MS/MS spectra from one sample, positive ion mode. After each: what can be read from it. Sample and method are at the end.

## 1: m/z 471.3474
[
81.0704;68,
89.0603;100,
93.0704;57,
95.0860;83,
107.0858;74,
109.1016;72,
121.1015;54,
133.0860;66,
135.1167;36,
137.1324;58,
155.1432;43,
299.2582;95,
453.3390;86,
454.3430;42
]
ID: Ion C30H47O4+, likely [M+H]+ of C30H46O4; structure open. Elutes at 5.1 min.
Annotated peaks: 81.0704 C6H9+; 93.0704 C7H9+; 95.0860 C7H11+; 107.0858 C8H11+; 109.1016 C8H13+; 121.1015 C9H13+; 135.1167 C10H15+; 137.1324 C10H17+; 155.1432 C10H19O+; 299.2582 C18H35O3+; 453.3390 C30H45O3+ loss of H2O

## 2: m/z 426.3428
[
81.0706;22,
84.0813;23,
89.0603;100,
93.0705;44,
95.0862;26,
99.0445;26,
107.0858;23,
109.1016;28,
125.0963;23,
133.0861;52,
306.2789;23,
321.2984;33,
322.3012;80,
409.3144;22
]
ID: Ion formula C21H48NO7+; adduct and structure open. This scan alone may not settle the call. Elutes at 5.1 min.
Annotated peaks: 81.0706 C6H9+; 89.0603 C4H9O2+; 93.0705 C7H9+; 95.0862 C7H11+; 99.0445 C5H7O2+; 107.0858 C8H11+; 109.1016 C8H13+; 125.0963 C8H13O+; 133.0861 C6H13O3+; 306.2789 C20H36NO+

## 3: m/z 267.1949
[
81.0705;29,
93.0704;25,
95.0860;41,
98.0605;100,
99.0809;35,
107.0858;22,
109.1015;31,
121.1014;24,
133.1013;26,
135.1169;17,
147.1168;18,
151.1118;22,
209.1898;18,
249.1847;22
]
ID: Ion C16H27O3+, likely [M+H]+ of C16H26O3; structure open. Elutes at 5.1 min.
Annotated peaks: 81.0705 C6H9+; 93.0704 C7H9+; 95.0860 C7H11+; 99.0809 C6H11O+; 107.0858 C8H11+; 109.1015 C8H13+; 121.1014 C9H13+; 133.1013 C10H13+; 135.1169 C10H15+; 147.1168 C11H15+; 151.1118 C10H15O+; 209.1898 C14H25O+ loss of C2H2O2; 249.1847 C16H25O2+ loss of H2O

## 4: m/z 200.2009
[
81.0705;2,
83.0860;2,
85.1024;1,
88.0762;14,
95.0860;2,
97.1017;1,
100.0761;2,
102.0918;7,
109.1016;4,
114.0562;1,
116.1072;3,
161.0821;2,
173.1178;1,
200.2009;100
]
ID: Likely Dodecanamide, CCCCCCCCCCCC(N)=O or a close isomer (C12H25NO, [M+H]+). Elutes at 5.1 min.
Structure candidates for C12H25NO [M+H]+, most likely first: Dodecanamide, CCCCCCCCCCCC(N)=O, p=73%; something else, p=27%
Annotated peaks: 81.0705 C6H9+; 83.0860 C6H11+; 88.0762 C4H10NO+; 95.0860 C7H11+; 97.1017 C7H13+; 100.0761 C5H10NO+; 102.0918 C5H12NO+ loss of C7H14; 109.1016 C8H13+ loss of C4H13NO; 116.1072 C6H14NO+ loss of C6H12; 200.2009 precursor

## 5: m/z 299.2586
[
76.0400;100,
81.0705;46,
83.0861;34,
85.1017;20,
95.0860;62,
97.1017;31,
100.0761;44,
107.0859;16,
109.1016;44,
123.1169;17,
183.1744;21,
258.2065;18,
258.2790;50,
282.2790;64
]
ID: Best ion formula, uncertain: C18H35O3+. Elutes at 5.1 min.
Structure candidates for C18H34O3 [M+H]+, most likely first: FA 18:1+1O, CCCCCCCCC1OC1CCCCCCCC(=O)O, p=11%; something else, p=89%
Annotated peaks: 81.0705 C6H9+; 83.0861 C6H11+; 85.1017 C6H13+; 95.0860 C7H11+; 97.1017 C7H13+; 107.0859 C8H11+; 109.1016 C8H13+; 123.1169 C9H15+; 183.1744 C12H23O+

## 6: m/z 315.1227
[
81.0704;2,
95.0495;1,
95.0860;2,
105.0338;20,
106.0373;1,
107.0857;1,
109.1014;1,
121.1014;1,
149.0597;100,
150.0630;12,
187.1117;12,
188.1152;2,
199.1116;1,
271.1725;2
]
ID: Likely Diethylene glycol dibenzoate, O=C(OCCOCCOC(=O)c1ccccc1)c1ccccc1 or a close isomer (C18H18O5, [M+H]+). Elutes at 5.1 min.
Structure candidates for C18H18O5 [M+H]+, most likely first: Diethylene glycol dibenzoate, O=C(OCCOCCOC(=O)c1ccccc1)c1ccccc1, p=42%; something else, p=58%
Annotated peaks: 105.0338 C7H5O+; 149.0597 C9H9O2+; 187.1117 C13H15O+

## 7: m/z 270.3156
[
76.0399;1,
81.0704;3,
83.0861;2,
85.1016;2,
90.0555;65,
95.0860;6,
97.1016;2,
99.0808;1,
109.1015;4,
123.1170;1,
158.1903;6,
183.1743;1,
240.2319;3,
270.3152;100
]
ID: Ion formula C18H40N+; adduct and structure open. Elutes at 5.2 min.

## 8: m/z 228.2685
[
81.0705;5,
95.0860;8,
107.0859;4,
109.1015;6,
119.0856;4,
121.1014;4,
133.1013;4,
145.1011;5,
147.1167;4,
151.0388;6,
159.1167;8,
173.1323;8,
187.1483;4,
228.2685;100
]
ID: Ion formula C15H34N+; adduct and structure open. This scan alone may not settle the call. Elutes at 5.2 min.

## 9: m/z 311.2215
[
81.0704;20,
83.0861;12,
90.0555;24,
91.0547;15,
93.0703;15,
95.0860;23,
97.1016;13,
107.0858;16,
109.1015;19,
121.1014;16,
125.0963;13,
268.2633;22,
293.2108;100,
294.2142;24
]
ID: Ion C18H31O4+, likely [M+H]+ of C18H30O4; structure open. Elutes at 5.2 min.
Structure candidates for C18H30O4 [M+H]+, most likely first: 12-[(Z)-1-hydroxyhex-3-enoxy]dodeca-9,11-dienoic acid, CCC=CCC(O)OC=CC=CCCCCCCCC(=O)O, p=5%; CCC=CCC=CC=COC(O)CCCCCCCC(=O)O, p=3%; something else, p=92%
Annotated peaks: 81.0704 C6H9+; 83.0861 C6H11+; 91.0547 C7H7+; 93.0703 C7H9+; 95.0860 C7H11+; 97.1016 C7H13+; 107.0858 C8H11+; 109.1015 C8H13+; 121.1014 C9H13+; 125.0963 C8H13O+; 293.2108 C18H29O3+ loss of H2O

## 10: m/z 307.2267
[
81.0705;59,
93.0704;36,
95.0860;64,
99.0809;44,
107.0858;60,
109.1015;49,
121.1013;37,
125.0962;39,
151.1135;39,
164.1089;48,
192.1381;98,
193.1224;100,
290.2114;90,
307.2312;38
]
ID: Ion C19H31O3+, likely [M+H]+ of C19H30O3; structure open. Elutes at 5.2 min.
Annotated peaks: 81.0705 C6H9+; 93.0704 C7H9+; 95.0860 C7H11+; 99.0809 C6H11O+; 107.0858 C8H11+; 109.1015 C8H13+; 121.1013 C9H13+; 125.0962 C8H13O+; 193.1224 C12H17O2+

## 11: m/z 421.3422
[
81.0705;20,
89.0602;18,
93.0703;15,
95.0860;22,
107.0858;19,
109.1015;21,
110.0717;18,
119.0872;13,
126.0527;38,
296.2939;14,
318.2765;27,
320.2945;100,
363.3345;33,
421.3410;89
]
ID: Best ion formula, uncertain: C23H46N2NaO3+. This scan alone may not settle the call. Elutes at 5.2 min.
Structure candidates for C23H46N2O3 [M+Na]+, most likely first: pendecamaine, CCCCCCCCCCCCCCCC(=O)NCCC[N+](C)(C)CC(=O)[O-], p=33%; CCCCCCCCC(CCCCCC)C([O-])=NCCC[N+](C)(C)CC(=O)O, p=5%; something else, p=62%
Annotated peaks: 81.0705 C6H9+; 93.0703 C7H9+; 95.0860 C7H11+; 107.0858 C8H11+; 109.1015 C8H13+; 126.0527 C4H9NNaO2+; 318.2765 C19H37NNaO+; 320.2945 C21H38NO+; 363.3345 C21H44N2NaO+ loss of C2H2O2; 421.3410 precursor

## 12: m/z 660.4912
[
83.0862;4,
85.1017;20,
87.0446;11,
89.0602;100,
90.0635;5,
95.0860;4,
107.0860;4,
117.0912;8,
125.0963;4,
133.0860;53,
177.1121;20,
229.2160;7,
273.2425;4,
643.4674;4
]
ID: Tentatively CCCCCCCCCCOCCOCCOCCOCCOCCOCCOCCOCCOCCOCCOCCO or a related isomer (C32H66O12, [M+NH4]+). Likely class: Organooxygen compounds. Elutes at 5.2 min.
Structure candidates for C32H66O12 [M+NH4]+, most likely first: CCCCCCCCCCOCCOCCOCCOCCOCCOCCOCCOCCOCCOCCOCCO, p=57%; something else, p=43%
Annotated peaks: 83.0862 C6H11+; 85.1017 C6H13+; 87.0446 C4H7O2+; 89.0602 C4H9O2+; 107.0860 C8H11+; 117.0912 C6H13O2+; 133.0860 C6H13O3+; 177.1121 C8H17O4+; 229.2160 C14H29O2+; 273.2425 C16H33O3+

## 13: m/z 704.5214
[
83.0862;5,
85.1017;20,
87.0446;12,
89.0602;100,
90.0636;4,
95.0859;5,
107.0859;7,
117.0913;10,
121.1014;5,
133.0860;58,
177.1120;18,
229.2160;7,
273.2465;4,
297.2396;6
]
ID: Tentative formulas, best first: C38H75NO8P+ (score 0.86, explains 90%). The first would be C38H74NO8P as [M+H]+. Assuming C38H75NO8P+: peaks explained: 229.2160 C14H29O2+, 121.1014 C9H13+, 117.0913 C6H13O2+, 107.0859 C8H11+, 95.0859 C7H11+, 87.0446 C4H7O2+, 85.1017 C6H13+, 83.0862 C6H11+. Elutes at 5.2 min.

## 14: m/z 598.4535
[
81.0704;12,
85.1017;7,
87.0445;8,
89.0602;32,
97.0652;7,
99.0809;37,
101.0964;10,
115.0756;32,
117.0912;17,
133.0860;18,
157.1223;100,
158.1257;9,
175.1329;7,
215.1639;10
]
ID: Ion C30H64NO10+, likely [M+NH4]+ of C30H60O10; structure open. Elutes at 5.2 min.
Structure candidates for C30H60O10 [M+NH4]+, most likely first: C=CCOCC(C)OCC(C)OCC(C)OCC(C)OCC(C)OCC(C)OCC(C)OCC(C)OCC(C)O (in silico), p=9%; 1,5,9,13,17,21,25,29,33,37-decaoxacyclotetracontane, C1COCCCOCCCOCCCOCCCOCCCOCCCOCCCOCCCOCCCOC1, p=5%; C=CCOC(C)COC(C)COC(C)COC(C)COC(C)COC(C)COC(C)COC(C)COC(C)CO (in silico), p=3%; something else, p=83%
Annotated peaks: 81.0704 C6H9+; 85.1017 C6H13+; 87.0445 C4H7O2+; 89.0602 C4H9O2+; 97.0652 C6H9O+; 99.0809 C6H11O+; 101.0964 C6H13O+; 115.0756 C6H11O2+; 117.0912 C6H13O2+; 133.0860 C6H13O3+; 157.1223 C9H17O2+; 175.1329 C9H19O3+; 215.1639 C12H23O3+

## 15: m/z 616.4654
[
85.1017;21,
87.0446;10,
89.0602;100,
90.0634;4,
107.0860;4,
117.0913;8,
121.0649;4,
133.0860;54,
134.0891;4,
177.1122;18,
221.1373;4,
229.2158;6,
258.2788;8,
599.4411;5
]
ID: Tentatively CCCCCCCCCCOCCOCCOCCOCCOCCOCCOCCOCCOCCOCCO or a related isomer (C30H62O11, [M+NH4]+). Likely class: Organooxygen compounds. Elutes at 5.2 min.
Structure candidates for C30H62O11 [M+NH4]+, most likely first: CCCCCCCCCCOCCOCCOCCOCCOCCOCCOCCOCCOCCOCCO, p=58%; something else, p=42%
Annotated peaks: 85.1017 C6H13+; 87.0446 C4H7O2+; 89.0602 C4H9O2+; 117.0913 C6H13O2+; 133.0860 C6H13O3+; 177.1122 C8H17O4+; 229.2158 C14H29O2+; 258.2788 C16H36NO+

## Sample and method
Listed for the study as a whole: Homo sapiens, environmental samples
Mass spectrometer: Orbitrap (Q-Exactive)
Study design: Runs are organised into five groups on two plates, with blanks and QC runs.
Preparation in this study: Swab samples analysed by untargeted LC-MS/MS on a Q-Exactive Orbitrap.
Material: swab
Repository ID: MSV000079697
